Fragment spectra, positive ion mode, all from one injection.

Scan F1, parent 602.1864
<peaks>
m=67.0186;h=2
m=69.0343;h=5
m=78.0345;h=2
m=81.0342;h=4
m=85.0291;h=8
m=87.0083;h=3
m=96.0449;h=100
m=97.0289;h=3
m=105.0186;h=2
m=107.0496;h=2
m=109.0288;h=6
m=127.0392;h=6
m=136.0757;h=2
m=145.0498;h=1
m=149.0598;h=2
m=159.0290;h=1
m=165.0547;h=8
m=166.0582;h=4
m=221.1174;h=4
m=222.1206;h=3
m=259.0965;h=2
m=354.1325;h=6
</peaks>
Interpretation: Low-mass fragments fit 127.0392 C6H7O3+, 109.0288 C6H5O2+, 96.0449 C5H6NO+. No confident formula. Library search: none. Energy setting: 27.5.

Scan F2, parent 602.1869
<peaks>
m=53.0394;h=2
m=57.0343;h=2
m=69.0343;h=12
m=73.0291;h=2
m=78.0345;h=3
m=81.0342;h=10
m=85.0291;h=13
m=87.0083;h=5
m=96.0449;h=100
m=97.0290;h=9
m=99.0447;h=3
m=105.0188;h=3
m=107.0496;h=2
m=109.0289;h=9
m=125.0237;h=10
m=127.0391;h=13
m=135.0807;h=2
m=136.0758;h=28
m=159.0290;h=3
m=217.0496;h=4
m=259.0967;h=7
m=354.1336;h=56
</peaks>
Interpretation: Candidate ion formulas, none certain: C29H32NO13+, score 0.81. If C29H32NO13+: fragments: 354.1336 C20H20NO5+, 259.0967 C15H15O4+, 217.0496 C12H9O4+, 127.0391 C6H7O3+, 125.0237 C6H5O3+, 109.0289 C6H5O2+, 97.0290 C5H5O2+, 87.0083 C3H3O3+, 85.0291 C4H5O2+, 81.0342 C5H5O+, 69.0343 C4H5O+. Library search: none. Energy setting: 27.5.

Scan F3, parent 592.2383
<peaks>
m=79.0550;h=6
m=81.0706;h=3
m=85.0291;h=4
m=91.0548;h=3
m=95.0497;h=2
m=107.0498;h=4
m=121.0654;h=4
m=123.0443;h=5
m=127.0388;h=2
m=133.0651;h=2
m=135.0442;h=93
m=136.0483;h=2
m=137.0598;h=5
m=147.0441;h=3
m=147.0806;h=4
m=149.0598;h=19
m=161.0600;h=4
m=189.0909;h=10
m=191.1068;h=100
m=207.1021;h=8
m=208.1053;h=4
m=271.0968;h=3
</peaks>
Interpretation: Tentative composition C29H38NO12+. (p = 0.63). Energy setting: 27.5.
Peak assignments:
  m/z 79.0550 C6H7+
  m/z 85.0291 C4H5O2+
  m/z 123.0443 C7H7O2+
  m/z 135.0442 C8H7O2+
  m/z 137.0598 C8H9O2+
  m/z 147.0806 C10H11O+
  m/z 149.0598 C9H9O2+
  m/z 189.0909 C12H13O2+
  m/z 191.1068 C12H15O2+
  m/z 207.1021 C12H15O3+

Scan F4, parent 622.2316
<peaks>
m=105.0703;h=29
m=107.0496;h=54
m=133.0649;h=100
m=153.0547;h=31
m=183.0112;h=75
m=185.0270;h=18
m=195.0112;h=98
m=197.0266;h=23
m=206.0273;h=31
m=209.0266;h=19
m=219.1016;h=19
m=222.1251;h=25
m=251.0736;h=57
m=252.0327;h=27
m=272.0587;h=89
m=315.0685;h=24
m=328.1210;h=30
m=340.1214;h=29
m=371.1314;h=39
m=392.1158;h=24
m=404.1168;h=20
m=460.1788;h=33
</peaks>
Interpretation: Precursor loses C6H10O5 to 460.1788. Candidate ion formulas, none certain: C30H40NO11S+, score 0.60. If C30H40NO11S+: assigned ions: 460.1788 C24H30NO6S+, 404.1168 C20H22NO6S+, 392.1158 C19H22NO6S+, 371.1314 C21H23O4S+, 340.1214 C16H22NO5S+, 328.1210 C15H22NO5S+, 272.0587 C11H14NO5S+, 252.0327 C11H10NO4S+, 251.0736 C13H15O3S+, 219.1016 C13H15O3+, 209.0266 C10H9O3S+, 206.0273 C10H8NO2S+, 197.0266 C9H9O3S+, 195.0112 C9H7O3S+, 185.0270 C8H9O3S+, 183.0112 C8H7O3S+, 153.0547 C8H9O3+, 133.0649 C9H9O+, 107.0496 C7H7O+, 105.0703 C8H9+. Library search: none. Energy setting: 27.5.

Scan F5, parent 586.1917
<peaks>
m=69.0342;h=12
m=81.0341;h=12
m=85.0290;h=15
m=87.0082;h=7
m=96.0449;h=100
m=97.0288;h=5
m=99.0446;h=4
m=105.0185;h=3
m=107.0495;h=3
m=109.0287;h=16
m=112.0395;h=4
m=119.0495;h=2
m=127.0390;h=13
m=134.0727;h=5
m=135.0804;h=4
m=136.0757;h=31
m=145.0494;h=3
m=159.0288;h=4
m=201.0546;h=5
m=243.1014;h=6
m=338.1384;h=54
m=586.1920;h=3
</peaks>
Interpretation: Candidate ion formulas, none certain: C29H32NO12+, score 0.78. If C29H32NO12+: main product ions: 338.1384 C20H20NO4+, 243.1014 C15H15O3+, 201.0546 C12H9O3+, 136.0757 C8H10NO+, 127.0390 C6H7O3+, 112.0395 C5H6NO2+, 109.0287 C6H5O2+, 97.0288 C5H5O2+, 96.0449 C5H6NO+, 87.0082 C3H3O3+, 85.0290 C4H5O2+, 81.0341 C5H5O+, 69.0342 C4H5O+. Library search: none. Energy setting: 27.5.

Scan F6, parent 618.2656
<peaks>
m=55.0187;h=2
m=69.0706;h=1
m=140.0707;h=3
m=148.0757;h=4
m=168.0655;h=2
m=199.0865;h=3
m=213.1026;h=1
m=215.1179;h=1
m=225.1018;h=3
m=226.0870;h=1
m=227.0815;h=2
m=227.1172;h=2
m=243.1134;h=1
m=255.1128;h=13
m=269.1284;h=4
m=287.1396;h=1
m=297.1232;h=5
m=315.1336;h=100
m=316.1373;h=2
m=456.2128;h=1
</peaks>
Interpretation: Candidate ion formulas, none certain: C30H40N3O11+, score 0.15. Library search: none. Energy setting: 27.5.

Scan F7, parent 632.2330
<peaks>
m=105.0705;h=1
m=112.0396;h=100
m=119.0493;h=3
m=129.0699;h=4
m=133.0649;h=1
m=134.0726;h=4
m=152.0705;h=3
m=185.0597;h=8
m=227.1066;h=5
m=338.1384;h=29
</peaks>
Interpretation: Tentative composition C31H38NO13+. (p = 0.51). Energy setting: 27.5.
Peak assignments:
  m/z 112.0396 C5H6NO2+
  m/z 185.0597 C12H9O2+
  m/z 227.1066 C15H15O2+
  m/z 338.1384 C20H20NO4+

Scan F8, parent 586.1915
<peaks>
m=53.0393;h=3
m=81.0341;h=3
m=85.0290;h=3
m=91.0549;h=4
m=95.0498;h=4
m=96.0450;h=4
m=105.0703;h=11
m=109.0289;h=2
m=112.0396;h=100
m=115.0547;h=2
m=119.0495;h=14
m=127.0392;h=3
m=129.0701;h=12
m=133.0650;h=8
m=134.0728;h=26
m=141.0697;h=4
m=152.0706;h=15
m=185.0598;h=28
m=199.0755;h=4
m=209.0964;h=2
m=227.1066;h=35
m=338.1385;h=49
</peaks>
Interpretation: Candidate ion formulas, none certain: C29H32NO12+, score 0.83. If C29H32NO12+: fragment formulas: 338.1385 C20H20NO4+, 227.1066 C15H15O2+, 199.0755 C13H11O2+, 185.0598 C12H9O2+, 152.0706 C8H10NO2+, 141.0697 C11H9+, 133.0650 C9H9O+, 129.0701 C10H9+, 119.0495 C8H7O+, 112.0396 C5H6NO2+, 105.0703 C8H9+, 96.0450 C5H6NO+, 91.0549 C7H7+. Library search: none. Energy setting: 27.5.

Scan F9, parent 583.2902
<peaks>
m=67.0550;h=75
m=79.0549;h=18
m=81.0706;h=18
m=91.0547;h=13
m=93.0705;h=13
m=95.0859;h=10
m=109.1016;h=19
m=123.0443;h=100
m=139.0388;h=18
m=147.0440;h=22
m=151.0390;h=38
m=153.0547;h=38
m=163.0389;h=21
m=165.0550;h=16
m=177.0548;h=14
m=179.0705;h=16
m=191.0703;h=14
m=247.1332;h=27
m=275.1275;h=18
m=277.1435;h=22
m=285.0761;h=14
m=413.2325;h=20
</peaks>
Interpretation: Tentative composition C33H43O9+. (p = 0.63). Energy setting: 27.5.
Peak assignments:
  m/z 67.0550 C5H7+
  m/z 79.0549 C6H7+
  m/z 81.0706 C6H9+
  m/z 91.0547 C7H7+
  m/z 93.0705 C7H9+
  m/z 95.0859 C7H11+
  m/z 109.1016 C8H13+
  m/z 123.0443 C7H7O2+
  m/z 139.0388 C7H7O3+
  m/z 147.0440 C9H7O2+
  m/z 151.0390 C8H7O3+
  m/z 153.0547 C8H9O3+
  m/z 163.0389 C9H7O3+
  m/z 165.0550 C9H9O3+
  m/z 177.0548 C10H9O3+
  m/z 179.0705 C10H11O3+
  m/z 191.0703 C11H11O3+
  m/z 247.1332 C15H19O3+
  m/z 275.1275 C16H19O4+
  m/z 277.1435 C16H21O4+
  m/z 285.0761 C16H13O5+
  m/z 413.2325 C25H33O5+

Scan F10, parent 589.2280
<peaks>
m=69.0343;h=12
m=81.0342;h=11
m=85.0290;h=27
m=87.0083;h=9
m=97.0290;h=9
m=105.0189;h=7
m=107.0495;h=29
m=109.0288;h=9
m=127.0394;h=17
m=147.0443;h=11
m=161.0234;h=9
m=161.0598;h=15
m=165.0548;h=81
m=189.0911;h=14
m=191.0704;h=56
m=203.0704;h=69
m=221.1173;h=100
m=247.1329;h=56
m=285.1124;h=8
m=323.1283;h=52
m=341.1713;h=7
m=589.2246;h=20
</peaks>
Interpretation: Tentative composition C30H37O12+. (p = 0.82). Energy setting: 27.5.
Peak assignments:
  m/z 69.0343 C4H5O+
  m/z 81.0342 C5H5O+
  m/z 85.0290 C4H5O2+
  m/z 87.0083 C3H3O3+
  m/z 97.0290 C5H5O2+
  m/z 105.0189 C3H5O4+
  m/z 107.0495 C7H7O+
  m/z 109.0288 C6H5O2+
  m/z 127.0394 C6H7O3+
  m/z 147.0443 C9H7O2+
  m/z 161.0234 C9H5O3+
  m/z 161.0598 C10H9O2+
  m/z 165.0548 C9H9O3+
  m/z 189.0911 C12H13O2+
  m/z 191.0704 C11H11O3+
  m/z 203.0704 C12H11O3+
  m/z 221.1173 C13H17O3+
  m/z 247.1329 C15H19O3+
  m/z 285.1124 C17H17O4+
  m/z 323.1283 C20H19O4+
  m/z 589.2246 C30H37O12+ precursor

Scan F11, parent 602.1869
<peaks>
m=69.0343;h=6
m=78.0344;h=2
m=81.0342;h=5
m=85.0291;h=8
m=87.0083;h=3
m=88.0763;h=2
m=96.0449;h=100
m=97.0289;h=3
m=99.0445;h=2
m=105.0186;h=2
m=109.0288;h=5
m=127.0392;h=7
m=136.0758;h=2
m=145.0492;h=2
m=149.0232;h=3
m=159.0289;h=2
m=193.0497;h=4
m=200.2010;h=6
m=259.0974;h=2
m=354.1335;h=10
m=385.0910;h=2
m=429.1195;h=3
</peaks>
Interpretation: Candidate ion formulas, none certain: C29H32NO13+, score 0.76. If C29H32NO13+: fragments: 354.1335 C20H20NO5+, 193.0497 C10H9O4+, 127.0392 C6H7O3+, 109.0288 C6H5O2+, 85.0291 C4H5O2+, 81.0342 C5H5O+, 69.0343 C4H5O+. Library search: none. Energy setting: 27.5.

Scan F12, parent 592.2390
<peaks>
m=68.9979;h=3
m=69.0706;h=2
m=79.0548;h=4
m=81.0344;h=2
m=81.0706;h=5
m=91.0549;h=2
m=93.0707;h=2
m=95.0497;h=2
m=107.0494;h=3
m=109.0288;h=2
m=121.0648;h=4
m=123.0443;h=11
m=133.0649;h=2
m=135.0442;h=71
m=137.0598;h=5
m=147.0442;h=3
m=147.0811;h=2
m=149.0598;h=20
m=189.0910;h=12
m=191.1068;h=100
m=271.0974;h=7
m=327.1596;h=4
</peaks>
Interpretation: Tentative composition C29H38NO12+. (p = 0.63). Energy setting: 27.5.
Peak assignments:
  m/z 81.0706 C6H9+
  m/z 123.0443 C7H7O2+
  m/z 135.0442 C8H7O2+
  m/z 137.0598 C8H9O2+
  m/z 149.0598 C9H9O2+
  m/z 189.0910 C12H13O2+
  m/z 191.1068 C12H15O2+
  m/z 271.0974 C16H15O4+
  m/z 327.1596 C20H23O4+

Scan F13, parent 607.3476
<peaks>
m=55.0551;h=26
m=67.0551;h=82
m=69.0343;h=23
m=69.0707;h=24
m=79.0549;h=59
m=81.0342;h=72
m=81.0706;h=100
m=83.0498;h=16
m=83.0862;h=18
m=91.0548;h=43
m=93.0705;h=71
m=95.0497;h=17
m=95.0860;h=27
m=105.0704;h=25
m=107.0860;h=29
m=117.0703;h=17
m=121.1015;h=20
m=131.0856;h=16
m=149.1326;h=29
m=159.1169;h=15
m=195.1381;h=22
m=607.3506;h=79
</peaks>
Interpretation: Tentative composition C33H51O10+. (p = 0.78). Energy setting: 27.5.
Peak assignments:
  m/z 55.0551 C4H7+
  m/z 67.0551 C5H7+
  m/z 69.0343 C4H5O+
  m/z 69.0707 C5H9+
  m/z 79.0549 C6H7+
  m/z 81.0342 C5H5O+
  m/z 81.0706 C6H9+
  m/z 83.0498 C5H7O+
  m/z 83.0862 C6H11+
  m/z 91.0548 C7H7+
  m/z 93.0705 C7H9+
  m/z 95.0497 C6H7O+
  m/z 95.0860 C7H11+
  m/z 105.0704 C8H9+
  m/z 107.0860 C8H11+
  m/z 117.0703 C9H9+
  m/z 121.1015 C9H13+
  m/z 131.0856 C10H11+
  m/z 149.1326 C11H17+
  m/z 159.1169 C12H15+
  m/z 195.1381 C12H19O2+
  m/z 607.3506 C33H51O10+ precursor

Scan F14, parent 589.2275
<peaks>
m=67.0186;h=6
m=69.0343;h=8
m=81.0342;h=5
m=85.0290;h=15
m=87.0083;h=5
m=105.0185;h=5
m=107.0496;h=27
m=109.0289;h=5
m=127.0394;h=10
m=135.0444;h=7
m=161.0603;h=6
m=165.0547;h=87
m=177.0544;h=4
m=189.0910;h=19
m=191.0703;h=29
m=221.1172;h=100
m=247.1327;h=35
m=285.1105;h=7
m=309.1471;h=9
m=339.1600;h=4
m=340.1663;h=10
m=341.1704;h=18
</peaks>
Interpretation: Tentative composition C30H37O12+. (p = 0.82). Energy setting: 27.5.
Peak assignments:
  m/z 67.0186 C4H3O+
  m/z 69.0343 C4H5O+
  m/z 81.0342 C5H5O+
  m/z 85.0290 C4H5O2+
  m/z 87.0083 C3H3O3+
  m/z 105.0185 C3H5O4+
  m/z 107.0496 C7H7O+
  m/z 109.0289 C6H5O2+
  m/z 127.0394 C6H7O3+
  m/z 135.0444 C8H7O2+
  m/z 161.0603 C10H9O2+
  m/z 165.0547 C9H9O3+
  m/z 177.0544 C10H9O3+
  m/z 189.0910 C12H13O2+
  m/z 191.0703 C11H11O3+
  m/z 221.1172 C13H17O3+
  m/z 247.1327 C15H19O3+
  m/z 339.1600 C21H23O4+

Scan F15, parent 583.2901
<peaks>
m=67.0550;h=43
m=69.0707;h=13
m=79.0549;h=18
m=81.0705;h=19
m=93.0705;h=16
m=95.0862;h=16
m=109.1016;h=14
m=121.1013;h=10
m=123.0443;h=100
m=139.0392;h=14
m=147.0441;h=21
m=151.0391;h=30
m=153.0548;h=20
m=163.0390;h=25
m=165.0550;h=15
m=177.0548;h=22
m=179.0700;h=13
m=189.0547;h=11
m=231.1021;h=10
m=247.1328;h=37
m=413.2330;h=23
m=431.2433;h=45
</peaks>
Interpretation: Tentative composition C33H43O9+. (p = 0.63). Energy setting: 27.5.
Peak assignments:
  m/z 67.0550 C5H7+
  m/z 69.0707 C5H9+
  m/z 79.0549 C6H7+
  m/z 81.0705 C6H9+
  m/z 93.0705 C7H9+
  m/z 95.0862 C7H11+
  m/z 109.1016 C8H13+
  m/z 121.1013 C9H13+
  m/z 123.0443 C7H7O2+
  m/z 139.0392 C7H7O3+
  m/z 147.0441 C9H7O2+
  m/z 151.0391 C8H7O3+
  m/z 153.0548 C8H9O3+
  m/z 163.0390 C9H7O3+
  m/z 165.0550 C9H9O3+
  m/z 177.0548 C10H9O3+
  m/z 179.0700 C10H11O3+
  m/z 189.0547 C11H9O3+
  m/z 231.1021 C14H15O3+
  m/z 247.1328 C15H19O3+
  m/z 413.2330 C25H33O5+
  m/z 431.2433 C25H35O6+

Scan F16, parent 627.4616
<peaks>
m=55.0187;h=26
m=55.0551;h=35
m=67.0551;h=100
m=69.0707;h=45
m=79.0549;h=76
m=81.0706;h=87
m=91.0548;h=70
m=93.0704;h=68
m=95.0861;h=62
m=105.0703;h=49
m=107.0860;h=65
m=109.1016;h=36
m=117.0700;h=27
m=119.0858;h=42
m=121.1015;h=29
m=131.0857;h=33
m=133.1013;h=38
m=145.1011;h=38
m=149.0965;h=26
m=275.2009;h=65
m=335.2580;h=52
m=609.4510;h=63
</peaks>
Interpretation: Tentative composition C39H63O6+. Energy setting: 27.5.
Peak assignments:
  m/z 55.0187 C3H3O+
  m/z 55.0551 C4H7+
  m/z 67.0551 C5H7+
  m/z 69.0707 C5H9+
  m/z 79.0549 C6H7+
  m/z 81.0706 C6H9+
  m/z 91.0548 C7H7+
  m/z 93.0704 C7H9+
  m/z 95.0861 C7H11+
  m/z 105.0703 C8H9+
  m/z 107.0860 C8H11+
  m/z 109.1016 C8H13+
  m/z 117.0700 C9H9+
  m/z 119.0858 C9H11+
  m/z 121.1015 C9H13+
  m/z 131.0857 C10H11+
  m/z 133.1013 C10H13+
  m/z 145.1011 C11H13+
  m/z 149.0965 C10H13O+
  m/z 275.2009 C18H27O2+
  m/z 335.2580 C21H35O3+
  m/z 609.4510 C39H61O5+ (loss of H2O)

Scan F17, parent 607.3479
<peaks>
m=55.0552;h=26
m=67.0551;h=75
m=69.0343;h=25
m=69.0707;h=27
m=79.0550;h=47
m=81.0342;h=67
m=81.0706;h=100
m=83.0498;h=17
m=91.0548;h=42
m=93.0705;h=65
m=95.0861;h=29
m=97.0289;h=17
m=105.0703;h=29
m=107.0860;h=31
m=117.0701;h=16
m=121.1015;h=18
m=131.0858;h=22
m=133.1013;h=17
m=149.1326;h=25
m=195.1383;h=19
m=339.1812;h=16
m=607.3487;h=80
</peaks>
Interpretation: Tentative composition C33H51O10+. (p = 0.78). Energy setting: 27.5.
Peak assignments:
  m/z 55.0552 C4H7+
  m/z 67.0551 C5H7+
  m/z 69.0343 C4H5O+
  m/z 69.0707 C5H9+
  m/z 79.0550 C6H7+
  m/z 81.0342 C5H5O+
  m/z 81.0706 C6H9+
  m/z 83.0498 C5H7O+
  m/z 91.0548 C7H7+
  m/z 93.0705 C7H9+
  m/z 95.0861 C7H11+
  m/z 97.0289 C5H5O2+
  m/z 105.0703 C8H9+
  m/z 107.0860 C8H11+
  m/z 117.0701 C9H9+
  m/z 121.1015 C9H13+
  m/z 131.0858 C10H11+
  m/z 133.1013 C10H13+
  m/z 149.1326 C11H17+
  m/z 195.1383 C12H19O2+
  m/z 339.1812 C18H27O6+
  m/z 607.3487 C33H51O10+ precursor

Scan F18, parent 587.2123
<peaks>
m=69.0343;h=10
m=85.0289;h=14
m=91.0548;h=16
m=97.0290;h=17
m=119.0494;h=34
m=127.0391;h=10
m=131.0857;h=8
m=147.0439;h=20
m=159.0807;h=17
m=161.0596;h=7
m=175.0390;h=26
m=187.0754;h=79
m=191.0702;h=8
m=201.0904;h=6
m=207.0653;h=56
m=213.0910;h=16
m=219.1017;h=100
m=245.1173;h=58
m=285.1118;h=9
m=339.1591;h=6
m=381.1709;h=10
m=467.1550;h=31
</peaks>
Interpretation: Likely formula C30H34O12 ([M+H]+, ion C30H35O12+). (p = 0.84). Energy setting: 27.5.
Peak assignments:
  m/z 69.0343 C4H5O+
  m/z 85.0289 C4H5O2+
  m/z 91.0548 C7H7+
  m/z 97.0290 C5H5O2+
  m/z 119.0494 C8H7O+
  m/z 127.0391 C6H7O3+
  m/z 131.0857 C10H11+
  m/z 147.0439 C9H7O2+
  m/z 159.0807 C11H11O+
  m/z 161.0596 C10H9O2+
  m/z 175.0390 C10H7O3+
  m/z 187.0754 C12H11O2+
  m/z 191.0702 C11H11O3+
  m/z 201.0904 C13H13O2+
  m/z 207.0653 C11H11O4+
  m/z 213.0910 C14H13O2+
  m/z 219.1017 C13H15O3+
  m/z 245.1173 C15H17O3+
  m/z 285.1118 C17H17O4+
  m/z 339.1591 C21H23O4+
  m/z 381.1709 C23H25O5+
  m/z 467.1550 C22H27O11+

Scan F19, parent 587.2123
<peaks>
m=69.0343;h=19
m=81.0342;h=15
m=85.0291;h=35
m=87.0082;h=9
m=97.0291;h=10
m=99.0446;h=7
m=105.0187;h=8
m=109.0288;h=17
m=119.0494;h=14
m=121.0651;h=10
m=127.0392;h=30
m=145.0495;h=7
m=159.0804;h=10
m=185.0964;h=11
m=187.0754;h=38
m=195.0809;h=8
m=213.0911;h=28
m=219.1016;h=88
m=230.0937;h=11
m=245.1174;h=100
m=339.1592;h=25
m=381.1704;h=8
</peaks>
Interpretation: Likely formula C30H34O12 ([M+H]+, ion C30H35O12+). (p = 0.85). Energy setting: 27.5.
Peak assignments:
  m/z 69.0343 C4H5O+
  m/z 81.0342 C5H5O+
  m/z 85.0291 C4H5O2+
  m/z 87.0082 C3H3O3+
  m/z 97.0291 C5H5O2+
  m/z 99.0446 C5H7O2+
  m/z 105.0187 C3H5O4+
  m/z 109.0288 C6H5O2+
  m/z 119.0494 C8H7O+
  m/z 121.0651 C8H9O+
  m/z 127.0392 C6H7O3+
  m/z 145.0495 C6H9O4+
  m/z 159.0804 C11H11O+
  m/z 185.0964 C13H13O+
  m/z 187.0754 C12H11O2+
  m/z 195.0809 C14H11O+
  m/z 213.0911 C14H13O2+
  m/z 219.1016 C13H15O3+
  m/z 230.0937 C14H14O3+•
  m/z 245.1174 C15H17O3+
  m/z 339.1592 C21H23O4+
  m/z 381.1704 C23H25O5+

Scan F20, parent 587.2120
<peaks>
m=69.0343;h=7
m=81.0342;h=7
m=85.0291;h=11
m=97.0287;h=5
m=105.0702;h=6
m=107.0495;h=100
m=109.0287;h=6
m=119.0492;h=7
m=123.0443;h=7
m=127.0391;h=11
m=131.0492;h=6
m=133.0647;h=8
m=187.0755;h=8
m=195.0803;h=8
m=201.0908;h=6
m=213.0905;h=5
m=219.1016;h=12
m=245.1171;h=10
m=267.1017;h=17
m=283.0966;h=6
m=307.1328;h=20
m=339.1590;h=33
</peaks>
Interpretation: Likely formula C30H34O12 ([M+H]+, ion C30H35O12+). (p = 0.73). Energy setting: 27.5.
Peak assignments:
  m/z 69.0343 C4H5O+
  m/z 81.0342 C5H5O+
  m/z 85.0291 C4H5O2+
  m/z 97.0287 C5H5O2+
  m/z 105.0702 C8H9+
  m/z 107.0495 C7H7O+
  m/z 109.0287 C6H5O2+
  m/z 119.0492 C8H7O+
  m/z 123.0443 C7H7O2+
  m/z 127.0391 C6H7O3+
  m/z 131.0492 C9H7O+
  m/z 133.0647 C9H9O+
  m/z 187.0755 C12H11O2+
  m/z 195.0803 C14H11O+
  m/z 201.0908 C13H13O2+
  m/z 213.0905 C14H13O2+
  m/z 219.1016 C13H15O3+
  m/z 245.1171 C15H17O3+
  m/z 267.1017 C17H15O3+
  m/z 283.0966 C17H15O4+
  m/z 307.1328 C20H19O3+
  m/z 339.1590 C21H23O4+

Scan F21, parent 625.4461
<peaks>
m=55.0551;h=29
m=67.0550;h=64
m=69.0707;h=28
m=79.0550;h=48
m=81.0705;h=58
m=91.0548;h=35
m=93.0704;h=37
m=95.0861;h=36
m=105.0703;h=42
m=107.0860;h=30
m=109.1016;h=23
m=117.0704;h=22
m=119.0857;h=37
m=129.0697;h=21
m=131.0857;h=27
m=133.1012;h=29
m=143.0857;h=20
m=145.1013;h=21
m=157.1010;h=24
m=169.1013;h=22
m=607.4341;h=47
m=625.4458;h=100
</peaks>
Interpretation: Tentative composition C39H61O6+. (p = 0.81). Energy setting: 27.5.
Peak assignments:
  m/z 55.0551 C4H7+
  m/z 67.0550 C5H7+
  m/z 69.0707 C5H9+
  m/z 79.0550 C6H7+
  m/z 81.0705 C6H9+
  m/z 91.0548 C7H7+
  m/z 93.0704 C7H9+
  m/z 95.0861 C7H11+
  m/z 105.0703 C8H9+
  m/z 107.0860 C8H11+
  m/z 109.1016 C8H13+
  m/z 117.0704 C9H9+
  m/z 119.0857 C9H11+
  m/z 129.0697 C10H9+
  m/z 131.0857 C10H11+
  m/z 133.1012 C10H13+
  m/z 143.0857 C11H11+
  m/z 145.1013 C11H13+
  m/z 157.1010 C12H13+
  m/z 169.1013 C13H13+
  m/z 625.4458 C39H61O6+ precursor

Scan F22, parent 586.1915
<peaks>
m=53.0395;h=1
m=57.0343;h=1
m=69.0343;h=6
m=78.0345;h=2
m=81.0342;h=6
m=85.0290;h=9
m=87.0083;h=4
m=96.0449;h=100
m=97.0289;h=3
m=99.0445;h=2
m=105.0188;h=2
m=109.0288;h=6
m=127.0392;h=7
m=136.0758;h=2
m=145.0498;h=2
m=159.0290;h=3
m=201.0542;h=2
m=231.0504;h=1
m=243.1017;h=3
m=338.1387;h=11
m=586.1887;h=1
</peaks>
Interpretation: Candidate ion formulas, none certain: C29H32NO12+, score 0.70. If C29H32NO12+: assigned ions: 338.1387 C20H20NO4+, 127.0392 C6H7O3+, 109.0288 C6H5O2+, 96.0449 C5H6NO+, 85.0290 C4H5O2+, 81.0342 C5H5O+, 69.0343 C4H5O+. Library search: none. Energy setting: 27.5.

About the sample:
Source given for the study: Artocarpus heterophyllus
MS platform: Q Exactive
Dataset: Reference metabolome of Artocarpus heterophyllus, several tissues, redundant spectra removed
